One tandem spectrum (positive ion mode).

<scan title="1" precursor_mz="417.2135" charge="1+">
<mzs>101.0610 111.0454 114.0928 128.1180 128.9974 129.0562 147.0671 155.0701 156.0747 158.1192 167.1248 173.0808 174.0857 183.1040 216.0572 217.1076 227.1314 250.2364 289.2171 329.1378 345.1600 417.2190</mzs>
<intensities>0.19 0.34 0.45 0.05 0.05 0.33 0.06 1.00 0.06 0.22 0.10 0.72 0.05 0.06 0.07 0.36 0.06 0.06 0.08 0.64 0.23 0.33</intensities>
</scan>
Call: Ion formula probably C20H33O9+. A better scan would help confirm this. Confidence 0.88. It comes off at 0.3 min.
Assigned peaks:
329.1378 = C19H21O5+ loss of CH12O4
183.1040 = C10H15O3+
147.0671 = C6H11O4+
129.0562 = C6H9O3+
111.0454 = C6H7O2+
101.0610 = C5H9O2+

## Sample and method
Organism or sample type: Homo sapiens
Mass spectrometer: Q Exactive
Preparation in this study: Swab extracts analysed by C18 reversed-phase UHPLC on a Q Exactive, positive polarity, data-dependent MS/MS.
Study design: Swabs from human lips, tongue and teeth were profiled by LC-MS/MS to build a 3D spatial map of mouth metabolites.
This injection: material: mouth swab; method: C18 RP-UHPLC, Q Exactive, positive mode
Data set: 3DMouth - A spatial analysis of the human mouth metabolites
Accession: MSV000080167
